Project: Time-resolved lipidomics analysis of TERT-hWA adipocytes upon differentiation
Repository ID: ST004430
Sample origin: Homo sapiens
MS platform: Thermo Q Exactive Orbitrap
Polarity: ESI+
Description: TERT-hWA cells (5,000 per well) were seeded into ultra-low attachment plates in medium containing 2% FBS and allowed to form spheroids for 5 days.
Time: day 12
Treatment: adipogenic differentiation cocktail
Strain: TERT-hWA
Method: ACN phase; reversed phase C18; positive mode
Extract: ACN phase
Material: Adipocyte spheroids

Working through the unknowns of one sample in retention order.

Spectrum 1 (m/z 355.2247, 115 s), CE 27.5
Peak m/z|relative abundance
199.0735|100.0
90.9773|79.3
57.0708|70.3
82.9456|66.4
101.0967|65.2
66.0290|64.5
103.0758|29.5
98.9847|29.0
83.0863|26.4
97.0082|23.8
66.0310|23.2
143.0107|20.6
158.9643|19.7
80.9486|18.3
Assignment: Fragments with one fitting formula: 103.0758 C5H11O2+, 101.0967 C6H13O+. No confident formula. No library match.

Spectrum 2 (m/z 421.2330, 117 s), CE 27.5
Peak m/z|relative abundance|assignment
421.2332|100.0|precursor
321.1442|49.2|C12H27NaO6P+
146.9820|38.1|C2H5NaO4P+
90.9772|19.9|
80.9486|19.3|
221.0552|16.4|C6H15NaO5P+
158.9644|15.0|
216.9233|10.2|
203.0447|9.0|C6H13NaO4P+
226.9520|5.5|
97.0070|4.1|
164.9207|3.2|
376.2606|2.5|
148.9354|1.8|
Assignment: [M+Na]+ of C18H39O7P, probably Tri(butoxyethyl)phosphate, CCCCOCCOP(=O)(OCCOCCCC)OCCOCCCC. Class: Organic phosphoric acids and derivatives. Confidence 0.87.
Candidates for C18H39O7P [M+Na]+, with the chance of each: Tri(butoxyethyl)phosphate, CCCCOCCOP(=O)(OCCOCCCC)OCCOCCCC (0.87); not listed (0.13)

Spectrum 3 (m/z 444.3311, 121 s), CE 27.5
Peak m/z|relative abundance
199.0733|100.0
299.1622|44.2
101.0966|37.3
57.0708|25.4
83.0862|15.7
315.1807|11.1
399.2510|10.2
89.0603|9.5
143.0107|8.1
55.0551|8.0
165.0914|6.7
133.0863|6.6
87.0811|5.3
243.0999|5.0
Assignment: C24H46NO6+; most likely C24H42O6 as [M+NH4]+. No structure assigned. Some main peaks are unassigned, so the spectrum may be mixed. The spectrum may be mixed.
